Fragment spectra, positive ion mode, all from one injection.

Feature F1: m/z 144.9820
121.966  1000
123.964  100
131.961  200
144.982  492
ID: Likely inorganic or metal-containing ion. Confidence 0.80. RT = 7.1 min

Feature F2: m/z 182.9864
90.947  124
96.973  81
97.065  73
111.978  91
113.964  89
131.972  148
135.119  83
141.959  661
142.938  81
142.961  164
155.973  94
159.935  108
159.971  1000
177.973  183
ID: Likely inorganic or metal-containing ion. This scan alone may not settle the call. Confidence 0.78. RT = 7.1 min

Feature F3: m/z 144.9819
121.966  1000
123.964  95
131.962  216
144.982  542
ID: Likely inorganic or metal-containing ion. Confidence 0.80. RT = 7.1 min

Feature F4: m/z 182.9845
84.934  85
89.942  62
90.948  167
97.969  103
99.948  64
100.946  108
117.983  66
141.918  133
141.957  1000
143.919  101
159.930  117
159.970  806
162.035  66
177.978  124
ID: Likely inorganic or metal-containing ion. Confidence 0.80. RT = 7.1 min

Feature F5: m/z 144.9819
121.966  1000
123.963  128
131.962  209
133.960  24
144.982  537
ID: Likely inorganic or metal-containing ion. Confidence 0.80. RT = 7.2 min

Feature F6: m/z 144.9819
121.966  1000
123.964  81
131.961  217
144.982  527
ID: Likely inorganic or metal-containing ion. Confidence 0.80. RT = 7.2 min

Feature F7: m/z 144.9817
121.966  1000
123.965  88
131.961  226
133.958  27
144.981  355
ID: Likely inorganic or metal-containing ion. Confidence 0.80. RT = 7.2 min

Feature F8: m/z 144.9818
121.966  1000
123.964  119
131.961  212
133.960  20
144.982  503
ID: Likely inorganic or metal-containing ion. Confidence 0.80. RT = 7.2 min

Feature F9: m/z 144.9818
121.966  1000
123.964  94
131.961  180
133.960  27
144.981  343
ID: Likely inorganic or metal-containing ion. Confidence 0.80. RT = 7.2 min

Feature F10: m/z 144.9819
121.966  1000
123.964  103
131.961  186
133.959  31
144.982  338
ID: Likely inorganic or metal-containing ion. Confidence 0.80. RT = 7.2 min

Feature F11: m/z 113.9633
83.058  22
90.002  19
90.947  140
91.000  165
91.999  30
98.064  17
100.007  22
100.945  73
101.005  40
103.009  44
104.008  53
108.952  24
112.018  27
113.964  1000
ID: Likely inorganic or metal-containing ion. This scan alone may not settle the call. Confidence 0.74. RT = 7.2 min

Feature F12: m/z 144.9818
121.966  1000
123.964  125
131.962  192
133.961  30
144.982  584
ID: Likely inorganic or metal-containing ion. Confidence 0.80. RT = 7.3 min

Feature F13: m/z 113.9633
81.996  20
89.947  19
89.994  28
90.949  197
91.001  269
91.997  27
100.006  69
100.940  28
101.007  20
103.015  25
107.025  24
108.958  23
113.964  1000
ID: Likely inorganic or metal-containing ion. This scan alone may not settle the call. Confidence 0.73. RT = 7.3 min

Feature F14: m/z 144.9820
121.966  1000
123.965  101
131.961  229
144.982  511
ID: Likely inorganic or metal-containing ion. Confidence 0.80. RT = 7.3 min

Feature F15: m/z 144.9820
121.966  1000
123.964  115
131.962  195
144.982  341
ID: Likely inorganic or metal-containing ion. Confidence 0.80. RT = 7.3 min

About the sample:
Organism or sample type: Citrus sinensis
Mass spectrometer: maXis 4G
This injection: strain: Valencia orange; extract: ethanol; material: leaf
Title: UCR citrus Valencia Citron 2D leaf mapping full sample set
